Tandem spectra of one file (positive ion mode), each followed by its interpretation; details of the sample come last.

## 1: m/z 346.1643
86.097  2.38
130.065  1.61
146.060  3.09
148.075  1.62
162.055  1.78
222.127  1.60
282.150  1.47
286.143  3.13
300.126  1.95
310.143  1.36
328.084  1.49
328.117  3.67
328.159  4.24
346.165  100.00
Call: Likely formula C19H23NO5 ([M+H]+, ion C19H24NO5+). Retention time: 180 s.

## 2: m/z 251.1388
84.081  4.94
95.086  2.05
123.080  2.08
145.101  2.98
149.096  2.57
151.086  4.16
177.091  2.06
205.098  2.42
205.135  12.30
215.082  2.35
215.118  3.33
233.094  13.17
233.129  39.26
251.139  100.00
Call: Likely formula C13H18N2O3 ([M+H]+, ion C13H19N2O3+). Confidence 0.80. Retention time: 171 s.
Assigned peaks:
m/z 84.081 C5H10N+ (C8H9NO3 lost)
m/z 95.086 C7H11+ (C6H8N2O3 lost)
m/z 123.080 C8H11O+ (C5H8N2O2 lost)
m/z 145.101 C11H13+ (C2H6N2O3 lost)
m/z 149.096 C10H13O+ (C3H6N2O2 lost)
m/z 151.086 C8H11N2O+ (C5H8O2 lost)
m/z 177.091 C11H13O2+ (C2H6N2O lost)
m/z 205.098 C11H13N2O2+ (C2H6O lost)
m/z 205.135 C12H17N2O+ (CH2O2 lost)
m/z 215.118 C13H15N2O+ (2 H2O lost)
m/z 233.129 C13H17N2O2+ (H2O lost)
m/z 251.139 precursor

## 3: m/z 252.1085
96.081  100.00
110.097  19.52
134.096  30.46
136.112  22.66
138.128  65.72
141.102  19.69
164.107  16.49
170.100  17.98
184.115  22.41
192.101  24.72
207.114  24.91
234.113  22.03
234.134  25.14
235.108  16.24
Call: Small ions: 141.102 C7H13N2O+. Retention time: 182 s.

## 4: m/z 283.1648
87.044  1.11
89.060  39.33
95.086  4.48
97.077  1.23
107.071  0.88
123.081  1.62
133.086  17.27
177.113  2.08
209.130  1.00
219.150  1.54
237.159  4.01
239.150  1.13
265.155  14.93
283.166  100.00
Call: Likely formula C14H22N2O4 ([M+H]+, ion C14H23N2O4+). This scan alone may not settle the call. Confidence 0.77. Retention time: 174 s.
Assigned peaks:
m/z 95.086 C7H11+ (C7H12N2O4 lost)
m/z 123.081 C8H11O+ (C6H12N2O3 lost)
m/z 237.159 C13H21N2O2+ (CH2O2 lost)
m/z 265.155 C14H21N2O3+ (H2O lost)
m/z 283.166 precursor

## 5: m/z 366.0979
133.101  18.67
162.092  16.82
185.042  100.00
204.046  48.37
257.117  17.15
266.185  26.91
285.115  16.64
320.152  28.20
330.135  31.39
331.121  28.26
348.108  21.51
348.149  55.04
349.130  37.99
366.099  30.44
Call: Best ion formula, uncertain: C15H21NNaO6S+. Confidence 0.68. Retention time: 190 s.
Assigned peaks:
m/z 133.101 C10H13+
m/z 162.092 C10H12NO+
m/z 204.046 C9H11NNaOS+ (C6H10O5 lost)
m/z 366.099 precursor
Chance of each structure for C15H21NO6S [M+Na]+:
Desulfogluconasturtiin, OCC1OC(SC(CCc2ccccc2)=NO)C(O)C(O)C1O (29%)
something else (71%)

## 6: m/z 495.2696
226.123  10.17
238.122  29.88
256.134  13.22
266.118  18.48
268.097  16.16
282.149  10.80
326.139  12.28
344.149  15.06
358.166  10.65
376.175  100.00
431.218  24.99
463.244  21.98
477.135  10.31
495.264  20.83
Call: Mass differences fit CH4O to 463.244. Retention time: 213 s.

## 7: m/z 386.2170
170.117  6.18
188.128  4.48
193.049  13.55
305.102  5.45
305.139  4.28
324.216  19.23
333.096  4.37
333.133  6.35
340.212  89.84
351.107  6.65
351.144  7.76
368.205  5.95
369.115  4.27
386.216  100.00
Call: Best ion formula, uncertain: C19H32NO7+. The call may need more than this one scan. Confidence 0.74. Retention time: 193 s.
Assigned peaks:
m/z 170.117 C9H16NO2+
m/z 188.128 C9H18NO3+ (C10H14O4 lost)
m/z 193.049 C10H9O4+ (C9H23NO3 lost)
m/z 305.139 C17H21O5+ (C2H11NO2 lost)
m/z 340.212 C18H30NO5+ (CH2O2 lost)
m/z 386.216 precursor

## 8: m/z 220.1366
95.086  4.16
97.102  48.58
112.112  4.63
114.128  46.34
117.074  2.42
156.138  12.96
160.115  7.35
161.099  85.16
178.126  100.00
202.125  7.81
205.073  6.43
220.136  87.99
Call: Likely formula C10H21NO2S ([M+H]+, ion C10H22NO2S+). Confidence 0.72. Retention time: 212 s.
Assigned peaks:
m/z 95.086 C7H11+ (C3H11NO2S lost)
m/z 97.102 C7H13+ (C3H9NO2S lost)
m/z 112.112 C7H14N+ (C3H8O2S lost)
m/z 114.128 C7H16N+ (C3H6O2S lost)
m/z 156.138 C9H18NO+ (CH4OS lost)
m/z 160.115 C8H18NS+ (C2H4O2 lost)
m/z 161.099 C8H17OS+ (C2H5NO lost)
m/z 178.126 C8H20NOS+ (C2H2O lost)
m/z 220.136 precursor

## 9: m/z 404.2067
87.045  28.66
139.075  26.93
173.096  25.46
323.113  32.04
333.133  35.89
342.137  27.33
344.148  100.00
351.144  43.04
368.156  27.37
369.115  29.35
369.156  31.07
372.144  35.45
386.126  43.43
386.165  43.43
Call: Small ions: 173.096 C12H13O+. Retention time: 205 s.

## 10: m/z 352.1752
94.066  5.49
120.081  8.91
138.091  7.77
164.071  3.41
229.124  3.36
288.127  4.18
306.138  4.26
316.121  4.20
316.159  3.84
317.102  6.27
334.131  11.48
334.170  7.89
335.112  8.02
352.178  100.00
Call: Likely formula C18H25NO6 ([M+H]+, ion C18H26NO6+). Retention time: 207 s.

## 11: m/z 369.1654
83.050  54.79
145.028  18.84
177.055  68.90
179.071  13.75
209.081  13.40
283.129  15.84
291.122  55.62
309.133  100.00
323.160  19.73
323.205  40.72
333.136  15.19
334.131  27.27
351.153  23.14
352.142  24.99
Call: Mass differences fit CH2O2 to 323.160. Small ions: 83.050 C5H7O+. Retention time: 202 s.

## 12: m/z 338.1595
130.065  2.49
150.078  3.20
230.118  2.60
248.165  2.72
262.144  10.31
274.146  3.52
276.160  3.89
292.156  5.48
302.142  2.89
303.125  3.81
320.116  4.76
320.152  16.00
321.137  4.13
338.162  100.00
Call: Composition C17H24NO6+; not identified further. Confidence 0.96. Retention time: 205 s.
Assigned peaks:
m/z 130.065 C9H8N+
m/z 230.118 C14H16NO2+ (C3H8O4 lost)
m/z 248.165 C15H22NO2+ (C2H2O4 lost)
m/z 262.144 C15H20NO3+ (C2H4O3 lost)
m/z 276.160 C16H22NO3+ (CH2O3 lost)
m/z 338.162 precursor

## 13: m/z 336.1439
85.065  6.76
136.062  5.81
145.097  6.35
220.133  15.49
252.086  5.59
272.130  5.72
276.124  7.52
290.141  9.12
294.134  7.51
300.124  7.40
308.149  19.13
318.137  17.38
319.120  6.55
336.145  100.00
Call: Best ion formula, uncertain: C17H22NO6+. Confidence 0.59. Retention time: 215 s.
Assigned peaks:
m/z 85.065 C5H9O+
m/z 220.133 C13H18NO2+ (C4H4O4 lost)
m/z 272.130 C16H18NO3+ (CH2O2 + H2O lost)
m/z 276.124 C15H18NO4+ (C2H4O2 lost)
m/z 294.134 C15H20NO5+ (C2H2O lost)
m/z 300.124 C17H18NO4+ (2 H2O lost)
m/z 308.149 C16H22NO5+ (CO lost)
m/z 336.145 precursor

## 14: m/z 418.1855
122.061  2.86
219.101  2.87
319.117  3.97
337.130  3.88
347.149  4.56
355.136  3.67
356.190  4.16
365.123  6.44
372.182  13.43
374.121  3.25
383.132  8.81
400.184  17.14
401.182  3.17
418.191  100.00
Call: Mass differences fit CH2O2 to 372.182. Small ions: 122.061 C7H8NO+. Retention time: 187 s.

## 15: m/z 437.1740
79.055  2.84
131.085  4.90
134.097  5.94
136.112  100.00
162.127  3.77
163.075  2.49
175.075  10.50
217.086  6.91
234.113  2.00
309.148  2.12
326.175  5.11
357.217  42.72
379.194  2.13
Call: Ranked ion formulas (unconfirmed): C21H29N2O6S+ 0.25. Small ions: 136.112 C9H14N+, 134.097 C9H12N+. Retention time: 214 s.

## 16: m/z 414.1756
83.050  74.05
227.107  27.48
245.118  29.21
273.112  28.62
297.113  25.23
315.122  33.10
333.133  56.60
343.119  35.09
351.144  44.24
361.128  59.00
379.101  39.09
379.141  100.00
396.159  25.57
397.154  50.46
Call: Composition C19H28NO9+; not identified further. Confidence 1.00. Retention time: 189 s.
Assigned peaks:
m/z 83.050 C5H7O+
m/z 227.107 C15H15O2+ (C4H13NO7 lost)
m/z 245.118 C15H17O3+ (C4H11NO6 lost)
m/z 273.112 C16H17O4+ (C3H11NO5 lost)
m/z 297.113 C18H17O4+ (CH11NO5 lost)
m/z 343.119 C19H19O6+ (H9NO3 lost)
m/z 351.144 C18H23O7+ (CH5NO2 lost)
m/z 361.128 C19H21O7+ (2 H2O + NH3 lost)

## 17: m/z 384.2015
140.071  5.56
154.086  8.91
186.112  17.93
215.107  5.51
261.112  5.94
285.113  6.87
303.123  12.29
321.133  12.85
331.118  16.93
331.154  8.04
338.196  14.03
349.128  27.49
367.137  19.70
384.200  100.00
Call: Best ion formula, uncertain: C19H30NO7+. Confidence 0.63. Retention time: 215 s.
Assigned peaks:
m/z 154.086 C8H12NO2+
m/z 186.112 C9H16NO3+ (C10H14O4 lost)
m/z 285.113 C17H17O4+ (C2H13NO3 lost)
m/z 303.123 C17H19O5+ (C2H11NO2 lost)
m/z 321.133 C17H21O6+ (C2H9NO lost)
m/z 331.154 C19H23O5+ (2 H2O + NH3 lost)
m/z 338.196 C18H28NO5+ (CH2O2 lost)
m/z 384.200 precursor

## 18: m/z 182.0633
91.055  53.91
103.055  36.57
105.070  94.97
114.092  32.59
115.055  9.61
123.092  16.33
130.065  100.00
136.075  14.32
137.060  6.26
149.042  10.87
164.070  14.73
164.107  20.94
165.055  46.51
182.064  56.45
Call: [M+H]+ of C9H11NOS; best candidate, uncertain: N-hydroxy-3-phenylpropanethioamide, ONC(=S)CCc1ccccc1. Confidence 0.67. Retention time: 191 s.
Assigned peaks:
m/z 91.055 C7H7+ (C2H5NOS lost)
m/z 103.055 C8H7+ (CH5NOS lost)
m/z 105.070 C8H9+ (CH3NOS lost)
m/z 115.055 C9H7+ (H5NOS lost)
m/z 130.065 C9H8N+ (H4OS lost)
m/z 136.075 C8H10NO+ (CH2S lost)
m/z 182.064 precursor
Chance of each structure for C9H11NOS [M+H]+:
N-hydroxy-3-phenylpropanethioamide, ONC(=S)CCc1ccccc1 (67%)
something else (33%)

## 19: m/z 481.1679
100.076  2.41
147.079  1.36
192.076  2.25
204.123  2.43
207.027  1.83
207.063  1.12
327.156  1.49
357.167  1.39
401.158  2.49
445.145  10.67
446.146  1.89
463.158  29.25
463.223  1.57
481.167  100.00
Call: Best ion formula, uncertain: C21H30NaO11+. Another ion of the same compound would help confirm this. Confidence 0.79. Retention time: 215 s.
Assigned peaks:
m/z 147.079 C8H12NaO+
m/z 207.027 C8H8NaO5+
m/z 357.167 C19H26NaO5+ (C2H4O6 lost)
m/z 401.158 C20H26NaO7+ (CH4O4 lost)
m/z 463.158 C21H28NaO10+ (H2O lost)
m/z 481.167 precursor

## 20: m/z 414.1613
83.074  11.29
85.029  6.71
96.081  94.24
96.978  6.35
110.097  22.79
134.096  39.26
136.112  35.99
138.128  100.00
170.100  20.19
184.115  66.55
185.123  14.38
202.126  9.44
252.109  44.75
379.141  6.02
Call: Likely formula C16H31NO7S2 ([M+H]+, ion C16H32NO7S2+). Confidence 0.76. Retention time: 181 s.
Assigned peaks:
m/z 85.029 C4H5O2+
m/z 96.081 C6H10N+
m/z 96.978 CH5OS2+
m/z 110.097 C7H12N+
m/z 134.096 C9H12N+
m/z 136.112 C9H14N+
m/z 138.128 C9H16N+
m/z 170.100 C9H16NS+
m/z 184.115 C10H18NS+
m/z 202.126 C10H20NOS+
Chance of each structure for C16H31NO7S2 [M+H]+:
CS(=O)CCCCCCCCC(=NO)SC1OC(CO)C(O)C(O)C1O (15%)
something else (85%)

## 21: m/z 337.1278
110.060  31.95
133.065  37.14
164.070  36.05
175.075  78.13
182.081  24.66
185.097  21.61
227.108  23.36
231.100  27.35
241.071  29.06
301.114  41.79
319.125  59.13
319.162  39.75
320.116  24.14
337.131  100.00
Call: Likely formula C17H20O7 ([M+H]+, ion C17H21O7+). Confidence 0.76. Retention time: 201 s.
Assigned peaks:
m/z 133.065 C9H9O+
m/z 175.075 C11H11O2+ (C6H10O5 lost)
m/z 185.097 C13H13O+ (C4H8O6 lost)
m/z 227.108 C15H15O2+ (C2H6O5 lost)
m/z 241.071 C11H13O6+ (C6H8O lost)
m/z 337.131 precursor
Chance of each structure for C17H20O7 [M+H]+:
3-epi-Dihydroscandenolide, CC(=O)OC1CC2OC2(C)CC2OC(=O)C(C)C2C2C=C1C(=O)O2 (18%)
CC(=O)OC1CCC2C(=O)OC3C4=C(C)C(=O)OC4(O)CC1C23C (5%)
something else (77%)

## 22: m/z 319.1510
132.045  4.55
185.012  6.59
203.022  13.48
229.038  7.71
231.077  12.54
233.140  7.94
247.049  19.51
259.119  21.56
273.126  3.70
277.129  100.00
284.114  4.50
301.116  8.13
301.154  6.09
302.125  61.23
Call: Best ion formula, uncertain: C14H19N6O3+. Confidence 0.77. Retention time: 196 s.
Assigned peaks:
m/z 132.045 C8H6NO+ (C6H13N5O2 lost)
m/z 231.077 C12H11N2O3+ (C2H8N4 lost)
m/z 233.140 C12H17N4O+ (C2H2N2O2 lost)
m/z 259.119 C13H15N4O2+ (CH4N2O lost)
m/z 277.129 C13H17N4O3+ (CH2N2 lost)
m/z 284.114 C14H14N5O2+ (H2O + NH3 lost)
m/z 302.125 C14H16N5O3+ (NH3 lost)

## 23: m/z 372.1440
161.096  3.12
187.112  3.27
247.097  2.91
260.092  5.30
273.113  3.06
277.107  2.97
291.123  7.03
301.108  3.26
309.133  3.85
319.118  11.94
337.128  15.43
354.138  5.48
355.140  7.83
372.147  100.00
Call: Best ion formula, uncertain: C20H22NO6+. Another ion of the same compound would help confirm this. Confidence 0.70. Retention time: 185 s.
Assigned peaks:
m/z 161.096 C11H13O+
m/z 187.112 C13H15O+ (C7H7NO5 lost)
m/z 247.097 C14H15O4+ (C6H7NO2 lost)
m/z 260.092 C14H14NO4+ (C6H8O2 lost)
m/z 273.113 C16H17O4+ (C4H5NO2 lost)
m/z 277.107 C15H17O5+ (C5H5NO lost)
m/z 291.123 C16H19O5+ (C4H3NO lost)
m/z 301.108 C17H17O5+ (C3H5NO lost)
m/z 319.118 C17H19O6+ (C3H3N lost)
m/z 372.147 precursor

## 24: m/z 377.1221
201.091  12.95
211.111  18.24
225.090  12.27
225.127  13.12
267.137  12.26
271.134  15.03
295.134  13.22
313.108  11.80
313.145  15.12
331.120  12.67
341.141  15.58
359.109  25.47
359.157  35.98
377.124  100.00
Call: Best ion formula, uncertain: C19H21O8+. Possibly formed in the source. Confidence 0.65. Retention time: 214 s.
Assigned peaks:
m/z 201.091 C13H13O2+ (C6H8O6 lost)
m/z 225.127 C16H17O+ (C3H4O7 lost)
m/z 271.134 C17H19O3+ (C2H2O5 lost)
m/z 313.108 C18H17O5+ (CH2O2 + H2O lost)
m/z 377.124 precursor

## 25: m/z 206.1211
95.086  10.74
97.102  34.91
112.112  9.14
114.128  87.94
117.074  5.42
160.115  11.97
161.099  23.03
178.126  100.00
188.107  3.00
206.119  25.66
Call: Likely formula C9H19NO2S ([M+H]+, ion C9H20NO2S+). Confidence 0.81. Retention time: 201 s.
Assigned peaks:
m/z 95.086 C7H11+ (C2H9NO2S lost)
m/z 97.102 C7H13+ (C2H7NO2S lost)
m/z 112.112 C7H14N+ (C2H6O2S lost)
m/z 114.128 C7H16N+ (C2H4O2S lost)
m/z 117.074 C6H13S+ (C3H7NO2 lost)
m/z 160.115 C8H18NS+ (CH2O2 lost)
m/z 161.099 C8H17OS+ (CH3NO lost)
m/z 178.126 C8H20NOS+ (CO lost)
m/z 206.119 precursor

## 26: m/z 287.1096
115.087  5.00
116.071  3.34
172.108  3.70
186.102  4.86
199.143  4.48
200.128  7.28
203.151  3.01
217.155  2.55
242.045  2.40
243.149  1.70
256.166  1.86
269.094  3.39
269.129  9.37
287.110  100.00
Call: No annotation. Retention time: 178 s.

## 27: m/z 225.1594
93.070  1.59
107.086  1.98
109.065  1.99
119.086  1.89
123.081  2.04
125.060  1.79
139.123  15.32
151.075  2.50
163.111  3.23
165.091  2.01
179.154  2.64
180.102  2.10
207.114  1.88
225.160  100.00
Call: Best ion formula, uncertain: C12H21N2O2+. Confidence 0.63. Retention time: 170 s.
Assigned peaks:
m/z 93.070 C7H9+ (C5H12N2O2 lost)
m/z 107.086 C8H11+ (C4H10N2O2 lost)
m/z 109.065 C7H9O+ (C5H12N2O lost)
m/z 119.086 C9H11+ (C3H10N2O2 lost)
m/z 123.081 C8H11O+ (C4H10N2O lost)
m/z 125.060 C7H9O2+ (C5H12N2 lost)
m/z 139.123 C8H15N2+ (C4H6O2 lost)
m/z 151.075 C9H11O2+ (C3H10N2 lost)
m/z 163.111 C11H15O+ (CH6N2O lost)
m/z 165.091 C10H13O2+ (C2H8N2 lost)
m/z 179.154 C11H19N2+ (CH2O2 lost)
m/z 180.102 C10H14NO2+ (C2H7N lost)
m/z 225.160 precursor

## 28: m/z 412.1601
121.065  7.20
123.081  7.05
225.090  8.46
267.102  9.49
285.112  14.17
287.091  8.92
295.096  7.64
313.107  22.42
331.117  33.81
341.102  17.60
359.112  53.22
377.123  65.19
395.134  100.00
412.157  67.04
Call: Ranked ion formulas (unconfirmed): C19H25F2N3O3P+ 0.18. Mass differences fit NH3 to 395.134. Small ions: 123.081 C8H11O+, 121.065 C8H9O+. Retention time: 161 s.

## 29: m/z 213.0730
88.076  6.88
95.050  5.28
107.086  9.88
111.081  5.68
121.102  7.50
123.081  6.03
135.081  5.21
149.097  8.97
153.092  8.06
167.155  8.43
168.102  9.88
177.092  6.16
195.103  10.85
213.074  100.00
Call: Best ion formula, uncertain: C8H14NaO5+. The call may need more than this one scan. Retention time: 173 s.

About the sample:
Source given for the study: environmental samples
MS platform: Q Exactive
Preparation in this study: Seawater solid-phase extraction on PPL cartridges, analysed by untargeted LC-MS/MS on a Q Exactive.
Extract: PPL solid-phase extraction
Material: coastal sea water DOM
Title: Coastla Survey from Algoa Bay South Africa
